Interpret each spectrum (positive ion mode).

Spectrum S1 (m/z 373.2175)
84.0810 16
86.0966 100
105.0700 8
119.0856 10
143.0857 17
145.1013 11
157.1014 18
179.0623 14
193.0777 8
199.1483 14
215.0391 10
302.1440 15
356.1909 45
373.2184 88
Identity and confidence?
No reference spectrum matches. No formula scored well. Mass differences fit NH3 to 356.1909. By mass alone: 157.1014 C12H13+, 145.1013 C11H13+, 143.0857 C11H11+, 119.0856 C9H11+, 105.0700 C8H9+, 86.0966 C5H12N+, 84.0810 C5H10N+. Retention 7.1 min.

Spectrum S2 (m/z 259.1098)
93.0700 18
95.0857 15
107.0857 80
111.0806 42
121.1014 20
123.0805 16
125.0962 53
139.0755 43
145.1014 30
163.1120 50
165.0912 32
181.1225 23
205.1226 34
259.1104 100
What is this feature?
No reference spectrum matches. Tentative formulas, best first: C12H20O4P+ (score 0.74, explains 91%); C13H20ClO3+ (score 0.19, explains 100%). The first would be C12H19O4P as [M+H]+. Assuming C12H20O4P+: assigned ions: 163.1120 C11H15O+, 145.1014 C11H13+, 125.0962 C8H13O+, 123.0805 C8H11O+, 121.1014 C9H13+, 111.0806 C7H11O+, 107.0857 C8H11+, 95.0857 C7H11+, 93.0700 C7H9+. Retention 7.5 min.

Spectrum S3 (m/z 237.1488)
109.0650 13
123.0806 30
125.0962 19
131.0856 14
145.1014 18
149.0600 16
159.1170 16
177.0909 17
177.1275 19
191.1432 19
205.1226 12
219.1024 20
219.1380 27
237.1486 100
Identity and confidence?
Ion C14H21O3+, likely [M+H]+ of C14H20O3; structure open. Retention 7.5 min.
Fragment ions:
  237.1486 = precursor
  219.1380 = C14H19O2+ (loss of H2O)
  205.1226 = C13H17O2+ (loss of CH4O)
  191.1432 = C13H19O+ (loss of CH2O2)
  177.1275 = C12H17O+ (loss of C2H4O2)
  177.0909 = C11H13O2+ (loss of C3H8O)
  159.1170 = C12H15+ (loss of C2H6O3)
  149.0600 = C9H9O2+ (loss of C5H12O)
  145.1014 = C11H13+ (loss of C3H8O3)
  131.0856 = C10H11+ (loss of C4H10O3)
  125.0962 = C8H13O+ (loss of C6H8O2)
  123.0806 = C8H11O+ (loss of C6H10O2)
  109.0650 = C7H9O+ (loss of C7H12O2)

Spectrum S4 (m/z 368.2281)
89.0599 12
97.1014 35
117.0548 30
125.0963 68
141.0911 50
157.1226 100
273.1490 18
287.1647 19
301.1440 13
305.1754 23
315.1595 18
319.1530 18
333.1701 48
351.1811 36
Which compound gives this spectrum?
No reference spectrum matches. Tentative formulas, best first: C16H34NO8+ (score 0.21, explains 48%). By mass alone: 157.1226 C9H17O2+, 141.0911 C8H13O2+, 125.0963 C8H13O+, 117.0548 C5H9O3+, 97.1014 C7H13+, 89.0599 C4H9O2+. Retention 7.6 min.

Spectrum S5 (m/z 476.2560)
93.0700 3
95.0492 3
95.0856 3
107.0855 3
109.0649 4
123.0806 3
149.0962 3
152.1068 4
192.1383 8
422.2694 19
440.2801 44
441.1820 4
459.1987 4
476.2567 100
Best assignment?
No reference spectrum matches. No formula scored well. Mass differences fit HCl to 440.2801. By mass alone: 152.1068 C9H14NO+, 149.0962 C10H13O+, 123.0806 C8H11O+, 109.0649 C7H9O+, 107.0855 C8H11+, 95.0856 C7H11+, 95.0492 C6H7O+, 93.0700 C7H9+. Retention 7.2 min.

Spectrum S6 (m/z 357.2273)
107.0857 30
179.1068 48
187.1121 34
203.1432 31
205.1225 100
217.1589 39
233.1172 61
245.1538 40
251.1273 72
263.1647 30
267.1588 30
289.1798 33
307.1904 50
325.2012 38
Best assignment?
Ion C19H33O6+, likely [M+H]+ of C19H32O6; structure open. Retention 7.3 min.
Fragment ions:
  325.2012 = C18H29O5+ (loss of CH4O)
  307.1904 = C18H27O4+ (loss of CH6O2)
  289.1798 = C18H25O3+ (loss of CH8O3)
  267.1588 = C15H23O4+ (loss of C4H10O2)
  263.1647 = C16H23O3+ (loss of C3H10O3)
  245.1538 = C16H21O2+ (loss of C3H12O4)
  187.1121 = C13H15O+ (loss of C6H18O5)
  179.1068 = C11H15O2+ (loss of C8H18O4)
  107.0857 = C8H11+

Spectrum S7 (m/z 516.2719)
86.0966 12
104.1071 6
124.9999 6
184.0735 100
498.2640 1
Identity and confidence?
Tentatively the lipid LPC 17:5;O (C25H42NO8P, [M+H]+). This scan alone may not settle the call. Retention 7.1 min.
Fragment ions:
  184.0735 = C5H15NO4P+
  124.9999 = C2H6O4P+
  104.1071 = C5H14NO+
  86.0966 = C5H12N+

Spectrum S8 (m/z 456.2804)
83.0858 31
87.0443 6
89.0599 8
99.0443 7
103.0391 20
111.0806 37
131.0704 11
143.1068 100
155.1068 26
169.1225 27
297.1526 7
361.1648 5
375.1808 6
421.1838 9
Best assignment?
Ion C20H42NO10+, likely [M+NH4]+ of C20H38O10; structure open. Retention 7.1 min.
Fragment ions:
  169.1225 = C10H17O2+
  155.1068 = C9H15O2+
  143.1068 = C8H15O2+
  131.0704 = C6H11O3+
  111.0806 = C7H11O+
  103.0391 = C4H7O3+
  99.0443 = C5H7O2+
  89.0599 = C4H9O2+
  87.0443 = C4H7O2+
  83.0858 = C6H11+

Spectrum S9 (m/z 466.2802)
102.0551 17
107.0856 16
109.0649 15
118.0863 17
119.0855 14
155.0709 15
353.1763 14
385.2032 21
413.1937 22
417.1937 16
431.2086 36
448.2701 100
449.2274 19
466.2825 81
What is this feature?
Best ion formula, uncertain: C25H40NO7+. Retention 7.4 min.
Fragment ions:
  466.2825 = precursor
  448.2701 = C25H38NO6+ (loss of H2O)
  155.0709 = C8H11O3+
  119.0855 = C9H11+
  118.0863 = C5H12NO2+
  109.0649 = C7H9O+
  107.0856 = C8H11+
  102.0551 = C4H8NO2+

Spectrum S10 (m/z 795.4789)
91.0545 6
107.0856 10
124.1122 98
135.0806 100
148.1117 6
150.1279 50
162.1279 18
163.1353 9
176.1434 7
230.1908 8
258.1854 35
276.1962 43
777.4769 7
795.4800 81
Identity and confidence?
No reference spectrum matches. No formula scored well. By mass alone: 162.1279 C11H16N+, 150.1279 C10H16N+, 135.0806 C9H11O+, 124.1122 C8H14N+, 107.0856 C8H11+, 91.0545 C7H7+. Retention 7.4 min.

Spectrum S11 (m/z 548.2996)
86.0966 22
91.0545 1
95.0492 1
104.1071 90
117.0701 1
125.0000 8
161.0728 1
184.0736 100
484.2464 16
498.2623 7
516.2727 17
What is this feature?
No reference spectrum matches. Tentative formulas, best first: C26H47NO9P+ (score 0.21, explains 100%). Mass differences fit CH4O to 516.2727. By mass alone: 104.1071 C5H14NO+, 86.0966 C5H12N+. Retention 7.6 min.

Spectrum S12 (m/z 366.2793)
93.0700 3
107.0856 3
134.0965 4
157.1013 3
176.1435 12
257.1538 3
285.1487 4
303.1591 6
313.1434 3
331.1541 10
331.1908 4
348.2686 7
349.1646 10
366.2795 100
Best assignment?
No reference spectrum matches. No formula scored well. Mass differences fit H2O to 348.2686. By mass alone: 157.1013 C12H13+, 134.0965 C9H12N+, 107.0856 C8H11+, 93.0700 C7H9+. Retention 7.1 min.

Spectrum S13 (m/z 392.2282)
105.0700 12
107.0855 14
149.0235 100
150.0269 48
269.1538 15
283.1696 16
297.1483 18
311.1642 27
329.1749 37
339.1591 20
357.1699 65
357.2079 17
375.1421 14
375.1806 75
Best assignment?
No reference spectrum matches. No formula scored well. By mass alone: 107.0855 C8H11+, 105.0700 C8H9+. Retention 7.4 min.

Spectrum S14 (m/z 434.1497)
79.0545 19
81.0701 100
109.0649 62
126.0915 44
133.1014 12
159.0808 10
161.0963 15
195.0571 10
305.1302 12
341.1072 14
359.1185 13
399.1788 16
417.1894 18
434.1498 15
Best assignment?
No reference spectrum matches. No formula scored well. Mass differences fit C2H5NO2 to 359.1185. By mass alone: 133.1014 C10H13+, 126.0915 C7H12NO+, 109.0649 C7H9O+, 81.0701 C6H9+, 79.0545 C6H7+. Retention 7.3 min.

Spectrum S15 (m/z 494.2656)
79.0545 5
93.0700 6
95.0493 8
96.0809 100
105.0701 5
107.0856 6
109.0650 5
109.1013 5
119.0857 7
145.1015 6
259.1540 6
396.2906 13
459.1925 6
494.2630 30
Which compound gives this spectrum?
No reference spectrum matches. Tentative formulas, best first: C28H36N3O5+ (score 0.14, explains 85%). By mass alone: 145.1015 C11H13+, 119.0857 C9H11+, 109.1013 C8H13+, 109.0650 C7H9O+, 107.0856 C8H11+, 105.0701 C8H9+, 96.0809 C6H10N+, 95.0493 C6H7O+, 93.0700 C7H9+, 79.0545 C6H7+. Retention 7.5 min.

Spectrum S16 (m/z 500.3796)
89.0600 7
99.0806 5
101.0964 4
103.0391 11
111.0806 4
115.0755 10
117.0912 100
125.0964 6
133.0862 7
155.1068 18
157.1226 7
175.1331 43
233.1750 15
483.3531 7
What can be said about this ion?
[M+NH4]+ of C24H50O9, probably PPG (8), CC(O)COC(C)COC(C)COC(C)COC(C)COC(C)COC(C)COC(C)CO. Class: Organooxygen compounds. Retention 7.6 min.
Chance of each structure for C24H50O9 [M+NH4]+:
  0.73 PPG (8), CC(O)COC(C)COC(C)COC(C)COC(C)COC(C)COC(C)COC(C)CO
  0.05 OCCCOCCCOCCCOCCCOCCCOCCCOCCCOCCCO
  0.04 CC(O)COC(C)COC(C)COC(C)COCC(C)OCC(C)OCC(C)OCC(C)O
  0.18 something else
Fragment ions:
  483.3531 = C24H51O9+ (loss of NH3)
  233.1750 = C12H25O4+
  175.1331 = C9H19O3+
  157.1226 = C9H17O2+
  155.1068 = C9H15O2+
  133.0862 = C6H13O3+
  125.0964 = C8H13O+
  117.0912 = C6H13O2+
  115.0755 = C6H11O2+
  111.0806 = C7H11O+
  103.0391 = C4H7O3+
  101.0964 = C6H13O+
  99.0806 = C6H11O+
  89.0600 = C4H9O2+

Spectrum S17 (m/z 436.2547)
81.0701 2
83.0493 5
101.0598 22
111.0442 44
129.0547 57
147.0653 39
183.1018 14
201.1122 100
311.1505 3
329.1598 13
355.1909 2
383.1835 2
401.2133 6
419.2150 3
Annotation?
[M+NH4]+ of C20H34O9, probably (AA-BD)2 linear, O=C(O)CCCCC(=O)OCCCCOC(=O)CCCCC(=O)OCCCCO. Retention 7.3 min.
Chance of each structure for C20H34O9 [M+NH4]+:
  0.81 (AA-BD)2 linear, O=C(O)CCCCC(=O)OCCCCOC(=O)CCCCC(=O)OCCCCO
  0.19 something else
Fragment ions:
  201.1122 = C10H17O4+
  183.1018 = C10H15O3+
  147.0653 = C6H11O4+
  129.0547 = C6H9O3+
  111.0442 = C6H7O2+
  101.0598 = C5H9O2+
  83.0493 = C5H7O+

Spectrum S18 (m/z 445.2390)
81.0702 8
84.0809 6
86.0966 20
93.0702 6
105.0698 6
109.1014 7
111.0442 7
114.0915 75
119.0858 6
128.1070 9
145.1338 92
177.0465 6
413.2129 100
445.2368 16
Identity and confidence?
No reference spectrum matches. No formula scored well. Mass differences fit CH4O to 413.2129. By mass alone: 145.1338 C7H17N2O+, 128.1070 C7H14NO+, 119.0858 C9H11+, 114.0915 C6H12NO+, 111.0442 C6H7O2+, 109.1014 C8H13+, 105.0698 C8H9+, 93.0702 C7H9+, 86.0966 C5H12N+, 84.0809 C5H10N+, 81.0702 C6H9+. Retention 7.6 min.

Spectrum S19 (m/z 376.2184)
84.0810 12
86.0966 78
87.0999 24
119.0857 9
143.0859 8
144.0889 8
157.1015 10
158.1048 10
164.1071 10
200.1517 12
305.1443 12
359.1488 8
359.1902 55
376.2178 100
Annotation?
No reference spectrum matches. No formula scored well. By mass alone: 164.1071 C10H14NO+, 157.1015 C12H13+, 143.0859 C11H11+, 119.0857 C9H11+, 86.0966 C5H12N+, 84.0810 C5H10N+. Retention 7.1 min.

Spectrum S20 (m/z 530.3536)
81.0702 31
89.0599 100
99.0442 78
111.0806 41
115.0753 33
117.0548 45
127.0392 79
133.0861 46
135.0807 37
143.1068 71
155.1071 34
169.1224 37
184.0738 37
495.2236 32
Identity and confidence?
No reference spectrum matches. No formula scored well. By mass alone: 169.1224 C10H17O2+, 155.1071 C9H15O2+, 143.1068 C8H15O2+, 135.0807 C9H11O+, 133.0861 C6H13O3+, 127.0392 C6H7O3+, 117.0548 C5H9O3+, 115.0753 C6H11O2+, 111.0806 C7H11O+, 99.0442 C5H7O2+, 89.0599 C4H9O2+, 81.0702 C6H9+. Retention 7.1 min.

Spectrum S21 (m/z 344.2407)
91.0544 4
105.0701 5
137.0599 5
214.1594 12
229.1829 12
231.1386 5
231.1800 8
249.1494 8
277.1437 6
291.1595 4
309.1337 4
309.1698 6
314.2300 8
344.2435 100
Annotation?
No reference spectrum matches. No formula scored well. Mass differences fit CH2O to 314.2300. By mass alone: 137.0599 C8H9O2+, 105.0701 C8H9+, 91.0544 C7H7+. Retention 7.2 min.

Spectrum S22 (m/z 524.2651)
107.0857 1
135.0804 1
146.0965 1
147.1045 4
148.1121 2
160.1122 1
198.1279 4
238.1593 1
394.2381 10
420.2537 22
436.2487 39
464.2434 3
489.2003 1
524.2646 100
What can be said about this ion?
Best ion formula, uncertain: C30H38NO7+. Retention 7.5 min.
Fragment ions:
  524.2646 = precursor
  464.2434 = C28H34NO5+ (loss of C2H4O2)
  436.2487 = C27H34NO4+ (loss of C3H4O3)
  420.2537 = C27H34NO3+ (loss of C3H4O4)
  394.2381 = C25H32NO3+ (loss of C5H6O4)
  198.1279 = C14H16N+
  148.1121 = C10H14N+

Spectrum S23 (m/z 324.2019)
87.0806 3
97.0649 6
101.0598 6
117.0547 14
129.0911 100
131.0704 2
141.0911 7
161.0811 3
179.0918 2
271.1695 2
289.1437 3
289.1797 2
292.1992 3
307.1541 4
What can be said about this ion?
Ion C14H30NO7+, likely [M+NH4]+ of C14H26O7; structure open. Retention 7.0 min.
Fragment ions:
  141.0911 = C8H13O2+ (loss of C6H17NO5)
  129.0911 = C7H13O2+ (loss of C7H17NO5)
  117.0547 = C5H9O3+
  101.0598 = C5H9O2+
  97.0649 = C6H9O+

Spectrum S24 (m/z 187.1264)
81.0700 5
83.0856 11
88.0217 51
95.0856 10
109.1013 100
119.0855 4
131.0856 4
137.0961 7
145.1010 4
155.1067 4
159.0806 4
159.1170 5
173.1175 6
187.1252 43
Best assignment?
Ion C9H19N2S+, likely [M+H]+ of C9H18N2S; structure open. Retention 7.2 min.
Chance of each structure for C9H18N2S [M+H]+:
  0.38 3-cyclohexyl-1,1-dimethylthiourea, CN(C)C(=S)NC1CCCCC1
  0.62 something else
Fragment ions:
  187.1252 = precursor
  109.1013 = C8H13+ (loss of CH6N2S)
  95.0856 = C7H11+ (loss of C2H8N2S)
  88.0217 = C3H6NS+ (loss of C6H13N)
  83.0856 = C6H11+ (loss of C3H8N2S)
  81.0700 = C6H9+ (loss of C3H10N2S)

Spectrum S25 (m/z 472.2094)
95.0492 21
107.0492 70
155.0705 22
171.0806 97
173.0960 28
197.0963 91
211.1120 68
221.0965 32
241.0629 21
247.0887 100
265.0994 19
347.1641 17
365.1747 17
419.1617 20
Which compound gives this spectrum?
Best ion formula, uncertain: C23H35ClNO7+. Retention 7.5 min.
Fragment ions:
  419.1617 = C23H28ClO5+ (loss of 2 H2O + NH3)
  365.1747 = C20H28ClNO3+•
  347.1641 = C20H26ClNO2+•
  265.0994 = C15H18ClO2+
  247.0887 = C15H16ClO+
  241.0629 = C12H14ClO3+
  221.0965 = C16H13O+
  211.1120 = C15H15O+
  197.0963 = C14H13O+
  173.0960 = C12H13O+
  171.0806 = C12H11O+
  155.0705 = C8H11O3+
  107.0492 = C7H7O+
  95.0492 = C6H7O+

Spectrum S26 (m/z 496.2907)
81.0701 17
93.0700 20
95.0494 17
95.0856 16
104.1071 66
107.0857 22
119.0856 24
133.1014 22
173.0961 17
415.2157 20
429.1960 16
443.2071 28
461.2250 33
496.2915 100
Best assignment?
Best ion formula, uncertain: C26H42NO8+. Retention 7.1 min.
Fragment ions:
  496.2915 = precursor
  173.0961 = C12H13O+
  133.1014 = C10H13+
  119.0856 = C9H11+
  107.0857 = C8H11+
  104.1071 = C5H14NO+
  95.0856 = C7H11+
  95.0494 = C6H7O+
  93.0700 = C7H9+
  81.0701 = C6H9+

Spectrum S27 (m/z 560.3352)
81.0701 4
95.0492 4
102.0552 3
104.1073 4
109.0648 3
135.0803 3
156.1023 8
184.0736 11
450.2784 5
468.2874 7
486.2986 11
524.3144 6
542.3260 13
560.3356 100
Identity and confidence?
Tentatively the lipid LPC 20:4;O (C28H50NO8P, [M+H]+). This spectrum alone may not be enough to confirm it. Retention 7.3 min.
Fragment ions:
  560.3356 = precursor
  542.3260 = C28H49NO7P+ (loss of H2O)
  524.3144 = C28H47NO6P+ (loss of 2 H2O)
  486.2986 = C25H45NO6P+ (loss of C3H6O2)
  468.2874 = C25H43NO5P+ (loss of C3H8O3)
  450.2784 = C25H41NO4P+ (loss of C3H10O4)
  184.0736 = C5H15NO4P+
  156.1023 = C8H14NO2+
  135.0803 = C9H11O+
  109.0648 = C7H9O+
  104.1073 = C5H14NO+
  102.0552 = C4H8NO2+
  95.0492 = C6H7O+
  81.0701 = C6H9+

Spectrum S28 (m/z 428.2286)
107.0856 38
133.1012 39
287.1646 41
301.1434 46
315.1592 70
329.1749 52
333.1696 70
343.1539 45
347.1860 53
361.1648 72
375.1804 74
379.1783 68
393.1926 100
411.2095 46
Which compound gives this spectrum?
Ion C21H34NO8+, likely [M+NH4]+ of C21H30O8; structure open. Retention 7.4 min.
Fragment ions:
  375.1804 = C21H27O6+ (loss of 2 H2O + NH3)
  361.1648 = C20H25O6+ (loss of CH9NO2)
  347.1860 = C20H27O5+ (loss of CH7NO3)
  343.1539 = C20H23O5+ (loss of CH11NO3)
  333.1696 = C19H25O5+ (loss of C2H9NO3)
  329.1749 = C20H25O4+ (loss of CH9NO4)
  315.1592 = C19H23O4+ (loss of C2H11NO4)
  301.1434 = C18H21O4+ (loss of C3H13NO4)
  287.1646 = C18H23O3+ (loss of C3H11NO5)
  133.1012 = C10H13+
  107.0856 = C8H11+

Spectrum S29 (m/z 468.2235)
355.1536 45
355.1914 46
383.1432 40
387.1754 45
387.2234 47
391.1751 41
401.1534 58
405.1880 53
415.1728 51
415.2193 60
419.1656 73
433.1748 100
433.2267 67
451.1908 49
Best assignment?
Composition C23H34NO9+; not identified further. This scan alone may not settle the call. Retention 7.5 min.
Fragment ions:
  415.2193 = C20H33NO8+•
  391.1751 = C21H27O7+ (loss of C2H7NO2)
  355.1914 = C22H27O4+ (loss of CH7NO5)
  355.1536 = C21H23O5+ (loss of C2H11NO4)

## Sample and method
Source given for the study: Ocean Environmental Samples
Acquired on: Q Exactive
Method: Q Exactive
Data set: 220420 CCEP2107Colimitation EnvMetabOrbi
